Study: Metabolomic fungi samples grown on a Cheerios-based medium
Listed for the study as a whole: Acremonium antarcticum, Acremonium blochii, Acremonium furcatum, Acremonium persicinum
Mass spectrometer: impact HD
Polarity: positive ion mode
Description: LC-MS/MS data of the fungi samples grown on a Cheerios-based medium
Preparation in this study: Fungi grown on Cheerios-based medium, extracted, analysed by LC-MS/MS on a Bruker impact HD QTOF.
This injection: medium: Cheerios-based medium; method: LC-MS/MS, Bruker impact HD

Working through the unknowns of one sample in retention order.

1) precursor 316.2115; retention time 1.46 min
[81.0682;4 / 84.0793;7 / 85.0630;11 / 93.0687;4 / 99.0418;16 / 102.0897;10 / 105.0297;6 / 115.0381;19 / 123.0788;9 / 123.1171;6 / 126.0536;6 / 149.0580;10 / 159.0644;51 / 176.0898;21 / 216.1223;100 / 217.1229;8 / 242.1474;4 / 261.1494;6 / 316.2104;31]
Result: [M+H]+ of C16H29NO5; best candidate, uncertain: COC(=O)CCC(=O)OCCN1C(C)(C)CC(O)CC1(C)C.
Assigned peaks: 84.0793 C5H10N+; 115.0381 C5H7O3+; 123.0788 C8H11O+; 123.1171 C9H15+; 126.0536 C6H8NO2+; 149.0580 C9H9O2+; 159.0644 C7H11O4+; 216.1223 C10H18NO4+; 316.2104 precursor
Ranked candidates for C16H29NO5 [M+H]+: 0.53 COC(=O)CCC(=O)OCCN1C(C)(C)CC(O)CC1(C)C; 0.06 C=C(CC(=O)OC)OOCCN1C(C)(C)CC(O)CC1(C)C; 0.03 COC(=O)CCC(=O)OCCN1C(C)(C)CCC(O)C1(C)C; 0.38 not listed

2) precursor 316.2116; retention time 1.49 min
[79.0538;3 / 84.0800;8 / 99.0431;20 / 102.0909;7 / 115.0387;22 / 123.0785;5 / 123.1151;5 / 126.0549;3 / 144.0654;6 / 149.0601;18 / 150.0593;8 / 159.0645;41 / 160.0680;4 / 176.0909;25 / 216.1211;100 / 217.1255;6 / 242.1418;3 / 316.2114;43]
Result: [M+H]+ of C16H29NO5; best candidate, uncertain: COC(=O)CCC(=O)OCCN1C(C)(C)CC(O)CC1(C)C.
Assigned peaks: 84.0800 C5H10N+; 99.0431 C5H7O2+; 102.0909 C5H12NO+; 115.0387 C5H7O3+; 144.0654 C6H10NO3+; 149.0601 C9H9O2+; 159.0645 C7H11O4+; 176.0909 C7H14NO4+; 216.1211 C10H18NO4+; 316.2114 precursor
Ranked candidates for C16H29NO5 [M+H]+: 0.53 COC(=O)CCC(=O)OCCN1C(C)(C)CC(O)CC1(C)C; 0.06 C=C(CC(=O)OC)OOCCN1C(C)(C)CC(O)CC1(C)C; 0.03 COC(=O)CCC(=O)OCCN1C(C)(C)CCC(O)C1(C)C; 0.38 not listed

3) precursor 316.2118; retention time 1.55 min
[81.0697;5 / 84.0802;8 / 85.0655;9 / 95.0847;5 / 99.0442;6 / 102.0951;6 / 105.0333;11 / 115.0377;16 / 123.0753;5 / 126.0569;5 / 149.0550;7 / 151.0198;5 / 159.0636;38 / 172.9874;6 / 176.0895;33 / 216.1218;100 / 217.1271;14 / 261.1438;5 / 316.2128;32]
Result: [M+H]+ of C16H29NO5; best candidate, uncertain: COC(=O)CCC(=O)OCCN1C(C)(C)CC(O)CC1(C)C.
Assigned peaks: 81.0697 C6H9+; 84.0802 C5H10N+; 85.0655 C5H9O+; 95.0847 C7H11+; 99.0442 C5H7O2+; 105.0333 C7H5O+; 115.0377 C5H7O3+; 159.0636 C7H11O4+; 216.1218 C10H18NO4+; 316.2128 precursor
Ranked candidates for C16H29NO5 [M+H]+: 0.53 COC(=O)CCC(=O)OCCN1C(C)(C)CC(O)CC1(C)C; 0.06 C=C(CC(=O)OC)OOCCN1C(C)(C)CC(O)CC1(C)C; 0.03 COC(=O)CCC(=O)OCCN1C(C)(C)CCC(O)C1(C)C; 0.38 not listed

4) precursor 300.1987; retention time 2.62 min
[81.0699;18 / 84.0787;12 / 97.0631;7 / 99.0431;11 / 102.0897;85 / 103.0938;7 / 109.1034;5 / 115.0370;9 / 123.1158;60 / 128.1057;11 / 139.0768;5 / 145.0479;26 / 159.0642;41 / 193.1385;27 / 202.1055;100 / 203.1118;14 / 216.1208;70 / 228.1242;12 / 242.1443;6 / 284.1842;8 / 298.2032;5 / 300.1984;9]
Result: Reads as magnesium adduct ion (MgC12H31NO4Na+).

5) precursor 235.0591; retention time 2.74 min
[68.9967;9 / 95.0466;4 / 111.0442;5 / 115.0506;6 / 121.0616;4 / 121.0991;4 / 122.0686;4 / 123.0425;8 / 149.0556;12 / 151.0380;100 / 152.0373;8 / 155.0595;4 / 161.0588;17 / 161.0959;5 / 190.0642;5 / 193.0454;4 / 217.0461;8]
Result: C12H11O5+; most likely C12H10O5 as [M+H]+. No structure assigned. A better scan would help confirm this.
Assigned peaks: 68.9967 C3HO2+; 111.0442 C6H7O2+; 151.0380 C8H7O3+; 161.0588 C10H9O2+
Ranked candidates for C12H10O5 [M+H]+: 0.07 Cc1cc(O)cc2oc(CC(=O)O)cc(=O)c12 (in silico); 0.04 2-(5-hydroxy-7-methyl-2-oxochromen-4-yl)acetic acid, Cc1cc(O)c2c(CC(=O)O)cc(=O)oc2c1; 0.89 not listed

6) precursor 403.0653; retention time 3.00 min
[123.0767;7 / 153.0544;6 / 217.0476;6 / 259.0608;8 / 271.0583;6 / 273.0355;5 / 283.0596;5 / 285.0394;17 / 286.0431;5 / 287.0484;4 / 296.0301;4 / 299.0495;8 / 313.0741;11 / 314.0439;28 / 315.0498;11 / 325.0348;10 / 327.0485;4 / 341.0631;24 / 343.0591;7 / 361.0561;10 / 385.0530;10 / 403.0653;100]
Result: Tentative composition C19H15O10+.
Assigned peaks: 153.0544 C8H9O3+; 217.0476 C12H9O4+; 259.0608 C14H11O5+; 271.0583 C15H11O5+; 283.0596 C16H11O5+; 285.0394 C15H9O6+; 325.0348 C17H9O7+; 327.0485 C17H11O7+; 341.0631 C18H13O7+; 361.0561 C17H13O9+; 385.0530 C19H13O9+; 403.0653 precursor
Ranked candidates for C19H14O10 [M+H]+: 0.13 Peristictic acid, COc1cc(C)c2c(c1C(=O)O)Oc1c(c(C)c(O)c3c1C(O)OC3=O)OC2=O; 0.87 not listed

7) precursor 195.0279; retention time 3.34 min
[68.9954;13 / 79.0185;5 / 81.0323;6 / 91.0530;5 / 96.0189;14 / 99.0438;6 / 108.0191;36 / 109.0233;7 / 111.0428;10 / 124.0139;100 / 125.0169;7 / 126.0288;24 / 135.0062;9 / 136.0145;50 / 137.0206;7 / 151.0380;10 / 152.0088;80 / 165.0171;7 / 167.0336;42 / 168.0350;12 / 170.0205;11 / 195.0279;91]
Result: C9H7O5+; most likely C9H6O5 as [M+H]+. No structure assigned.
Assigned peaks: 79.0185 C5H3O+; 81.0323 C5H5O+; 111.0428 C6H7O2+; 151.0380 C8H7O3+; 165.0171 C8H5O4+; 167.0336 C8H7O4+; 195.0279 precursor
Ranked candidates: 0.23 5-hydroxy-6-methoxy-2-benzofuran-1,3-dione, COc1cc2c(cc1O)C(=O)OC2=O as [M+H]+; 0.04 2,4-dihydroxy-6-methoxycarbonylbenzoic acid, COC(=O)c1cc(O)cc(O)c1C(=O)O as [M+H-H2O]+; 0.73 not listed

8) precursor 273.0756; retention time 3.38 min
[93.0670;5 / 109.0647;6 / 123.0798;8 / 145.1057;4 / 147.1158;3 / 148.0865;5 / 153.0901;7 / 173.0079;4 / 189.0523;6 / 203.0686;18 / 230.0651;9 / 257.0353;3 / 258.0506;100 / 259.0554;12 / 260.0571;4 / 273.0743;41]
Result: C15H13O5+; most likely C15H12O5 as [M+H]+. No structure assigned.
Assigned peaks: 109.0647 C7H9O+; 203.0686 C12H11O3+; 273.0743 precursor

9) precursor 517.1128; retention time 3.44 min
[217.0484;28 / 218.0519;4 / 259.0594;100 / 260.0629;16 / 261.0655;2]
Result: Tentative composition C28H21O10+.
Assigned peaks: 217.0484 C12H9O4+; 259.0594 C14H11O5+

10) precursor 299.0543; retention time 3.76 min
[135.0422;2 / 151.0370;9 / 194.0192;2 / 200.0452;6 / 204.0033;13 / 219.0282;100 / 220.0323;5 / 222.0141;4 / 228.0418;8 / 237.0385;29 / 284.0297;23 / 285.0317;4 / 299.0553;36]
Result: Tentative composition C16H11O6+.
Assigned peaks: 219.0282 C11H7O5+; 299.0553 precursor

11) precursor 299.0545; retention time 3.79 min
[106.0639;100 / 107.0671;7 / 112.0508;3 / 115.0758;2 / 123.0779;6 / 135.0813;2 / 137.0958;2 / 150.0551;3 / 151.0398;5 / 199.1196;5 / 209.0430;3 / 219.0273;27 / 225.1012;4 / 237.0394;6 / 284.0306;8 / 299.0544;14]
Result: Tentative composition C16H11O6+. A better scan would help confirm this.

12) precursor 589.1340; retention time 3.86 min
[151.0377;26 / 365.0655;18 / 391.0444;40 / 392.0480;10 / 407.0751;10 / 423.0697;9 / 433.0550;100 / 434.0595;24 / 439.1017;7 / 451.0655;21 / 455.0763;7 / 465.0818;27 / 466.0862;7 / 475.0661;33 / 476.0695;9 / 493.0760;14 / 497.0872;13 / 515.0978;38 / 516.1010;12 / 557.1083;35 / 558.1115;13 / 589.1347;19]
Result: Precursor loses CH4O to 557.1083. Formula candidates: C31H25O12+ (100% of fragment height). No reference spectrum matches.

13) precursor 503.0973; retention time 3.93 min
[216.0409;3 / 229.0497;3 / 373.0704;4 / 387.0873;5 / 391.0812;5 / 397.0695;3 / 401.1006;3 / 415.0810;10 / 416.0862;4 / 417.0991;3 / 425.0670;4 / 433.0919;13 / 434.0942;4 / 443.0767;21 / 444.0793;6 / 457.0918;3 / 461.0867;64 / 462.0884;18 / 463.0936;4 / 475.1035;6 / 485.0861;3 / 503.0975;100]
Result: Tentative composition C27H19O10+.
Assigned peaks: 373.0704 C22H13O6+; 387.0873 C23H15O6+; 391.0812 C22H15O7+; 397.0695 C24H13O6+; 401.1006 C24H17O6+; 415.0810 C24H15O7+; 417.0991 C24H17O7+; 425.0670 C25H13O7+; 433.0919 C24H17O8+; 443.0767 C25H15O8+; 457.0918 C26H17O8+; 461.0867 C25H17O9+; 475.1035 C26H19O9+; 485.0861 C27H17O9+; 503.0975 precursor
Ranked candidates: 0.11 Cc1cc(=O)c2c(O)c3c(O)cc(O)c(-c4c(O)cc(O)c5c(O)c6c(cc45)OCCC6=O)c3cc2o1 as [M+H]+ (in silico); 0.04 2',7'-bis-(2-carboxyethyl)-6-carboxyfluorescein, O=C(O)CCc1cc2c(-c3cc(C(=O)O)ccc3C(=O)O)c3cc(CCC(=O)O)c(=O)cc-3oc2cc1O as [M+H-H2O]+; 0.85 not listed

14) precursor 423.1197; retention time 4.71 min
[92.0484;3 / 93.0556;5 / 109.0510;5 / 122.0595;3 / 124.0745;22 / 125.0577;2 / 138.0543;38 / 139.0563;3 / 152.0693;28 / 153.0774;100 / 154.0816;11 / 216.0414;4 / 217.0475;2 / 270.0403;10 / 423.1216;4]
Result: Formula candidates: C17H24N2NaO7S+ (98% of fragment height). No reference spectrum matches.

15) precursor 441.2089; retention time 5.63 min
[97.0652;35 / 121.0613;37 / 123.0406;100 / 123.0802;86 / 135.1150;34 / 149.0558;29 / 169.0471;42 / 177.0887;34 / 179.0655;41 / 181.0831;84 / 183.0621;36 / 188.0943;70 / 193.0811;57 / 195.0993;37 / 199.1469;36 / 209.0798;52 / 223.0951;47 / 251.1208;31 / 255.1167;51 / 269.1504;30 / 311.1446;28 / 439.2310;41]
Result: Tentative composition C20H34NaO9+. A better scan would help confirm this.
Assigned peaks: 97.0652 C6H9O+; 121.0613 C6H10NaO+; 123.0802 C8H11O+; 149.0558 C7H10NaO2+; 169.0471 C6H10NaO4+; 177.0887 C9H14NaO2+; 183.0621 C7H12NaO4+; 195.0993 C9H16NaO3+; 311.1446 C14H24NaO6+

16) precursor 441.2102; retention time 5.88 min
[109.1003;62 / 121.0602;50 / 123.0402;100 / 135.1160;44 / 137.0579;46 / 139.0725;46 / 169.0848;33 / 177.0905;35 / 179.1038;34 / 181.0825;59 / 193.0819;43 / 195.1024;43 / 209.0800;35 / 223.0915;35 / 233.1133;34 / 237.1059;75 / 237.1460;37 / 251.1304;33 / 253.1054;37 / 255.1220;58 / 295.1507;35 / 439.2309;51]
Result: Tentative composition C20H34NaO9+. A better scan would help confirm this.
Assigned peaks: 109.1003 C8H13+; 135.1160 C10H15+; 137.0579 C6H10NaO2+; 139.0725 C6H12NaO2+; 169.0848 C9H13O3+; 177.0905 C11H13O2+; 179.1038 C9H16NaO2+; 193.0819 C9H14NaO3+; 195.1024 C11H15O3+; 233.1133 C12H18NaO3+; 255.1220 C13H19O5+; 295.1507 C14H24NaO5+

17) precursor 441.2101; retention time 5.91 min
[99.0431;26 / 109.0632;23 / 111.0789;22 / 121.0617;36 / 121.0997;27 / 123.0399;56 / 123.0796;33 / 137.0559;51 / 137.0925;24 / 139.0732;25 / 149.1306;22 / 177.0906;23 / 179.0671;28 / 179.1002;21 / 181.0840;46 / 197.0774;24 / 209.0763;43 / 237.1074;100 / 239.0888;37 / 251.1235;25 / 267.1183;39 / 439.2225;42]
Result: Tentative composition C20H34NaO9+. A better scan would help confirm this.
Assigned peaks: 99.0431 C5H7O2+; 121.0617 C6H10NaO+; 123.0796 C8H11O+; 137.0559 C6H10NaO2+; 137.0925 C7H14NaO+; 139.0732 C6H12NaO2+; 177.0906 C11H13O2+; 179.0671 C8H12NaO3+; 197.0774 C8H14NaO4+; 239.0888 C10H16NaO5+; 251.1235 C12H20NaO4+; 267.1183 C12H20NaO5+

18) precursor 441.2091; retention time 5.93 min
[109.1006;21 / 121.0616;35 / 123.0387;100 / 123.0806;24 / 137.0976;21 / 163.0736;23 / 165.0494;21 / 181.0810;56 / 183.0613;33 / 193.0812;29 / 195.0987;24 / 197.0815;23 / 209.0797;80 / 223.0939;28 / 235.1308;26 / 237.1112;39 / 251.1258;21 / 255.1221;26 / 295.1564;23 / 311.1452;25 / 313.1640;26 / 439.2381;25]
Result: C20H34NaO9+; most likely C20H34O9 as [M+Na]+. No structure assigned. A better scan would help confirm this.
Assigned peaks: 109.1006 C8H13+; 121.0616 C6H10NaO+; 123.0806 C8H11O+; 183.0613 C7H12NaO4+; 195.0987 C9H16NaO3+; 197.0815 C10H13O4+; 223.0939 C10H16NaO4+; 255.1221 C13H19O5+; 311.1452 C14H24NaO6+

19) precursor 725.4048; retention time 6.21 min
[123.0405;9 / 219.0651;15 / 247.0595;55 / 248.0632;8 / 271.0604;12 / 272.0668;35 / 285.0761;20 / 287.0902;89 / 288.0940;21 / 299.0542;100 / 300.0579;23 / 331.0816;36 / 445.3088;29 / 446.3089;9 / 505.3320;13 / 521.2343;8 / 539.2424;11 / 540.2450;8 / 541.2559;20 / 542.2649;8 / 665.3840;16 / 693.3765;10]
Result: Precursor loses CH4O to 693.3765, C2H4O2 to 665.3840. Formula candidates: C45H57O8+ (94% of fragment height). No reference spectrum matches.

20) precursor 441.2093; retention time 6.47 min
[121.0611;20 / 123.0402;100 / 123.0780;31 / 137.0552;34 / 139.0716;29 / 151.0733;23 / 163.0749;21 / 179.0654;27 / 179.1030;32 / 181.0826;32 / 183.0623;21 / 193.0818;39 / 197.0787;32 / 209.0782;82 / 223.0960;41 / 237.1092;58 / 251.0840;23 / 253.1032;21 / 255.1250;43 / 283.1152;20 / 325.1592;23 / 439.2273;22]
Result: C20H34NaO9+; most likely C20H34O9 as [M+Na]+. No structure assigned. A better scan would help confirm this.
Assigned peaks: 121.0611 C6H10NaO+; 123.0780 C6H12NaO+; 139.0716 C6H12NaO2+; 151.0733 C7H12NaO2+; 163.0749 C10H11O2+; 179.1030 C9H16NaO2+; 183.0623 C7H12NaO4+; 193.0818 C9H14NaO3+; 223.0960 C12H15O4+; 253.1032 C11H18NaO5+; 325.1592 C15H26NaO6+

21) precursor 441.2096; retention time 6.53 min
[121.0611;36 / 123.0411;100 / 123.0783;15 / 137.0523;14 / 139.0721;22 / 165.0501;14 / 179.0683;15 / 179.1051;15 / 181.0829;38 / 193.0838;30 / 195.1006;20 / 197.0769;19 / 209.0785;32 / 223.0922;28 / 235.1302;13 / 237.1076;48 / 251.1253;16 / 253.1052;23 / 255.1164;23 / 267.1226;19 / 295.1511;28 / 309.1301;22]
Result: C20H34NaO9+; most likely C20H34O9 as [M+Na]+. No structure assigned. A better scan would help confirm this.
Assigned peaks: 121.0611 C6H10NaO+; 123.0783 C6H12NaO+; 139.0721 C6H12NaO2+; 179.0683 C8H12NaO3+; 195.1006 C11H15O3+; 197.0769 C8H14NaO4+; 223.0922 C10H16NaO4+; 235.1302 C12H20NaO3+; 267.1226 C14H19O5+; 295.1511 C14H24NaO5+; 309.1301 C14H22NaO6+

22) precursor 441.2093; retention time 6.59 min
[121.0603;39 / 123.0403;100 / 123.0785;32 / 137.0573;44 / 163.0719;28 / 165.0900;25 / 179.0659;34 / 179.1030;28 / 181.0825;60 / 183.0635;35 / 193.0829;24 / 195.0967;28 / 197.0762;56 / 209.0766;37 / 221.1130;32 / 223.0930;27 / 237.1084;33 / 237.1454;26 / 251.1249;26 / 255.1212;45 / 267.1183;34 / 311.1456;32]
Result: C20H34NaO9+; most likely C20H34O9 as [M+Na]+. No structure assigned. A better scan would help confirm this.
Assigned peaks: 123.0785 C6H12NaO+; 137.0573 C6H10NaO2+; 163.0719 C8H12NaO2+; 165.0900 C10H13O2+; 179.1030 C9H16NaO2+; 193.0829 C9H14NaO3+; 221.1130 C11H18NaO3+; 223.0930 C10H16NaO4+; 237.1454 C12H22NaO3+; 251.1249 C12H20NaO4+; 267.1183 C12H20NaO5+
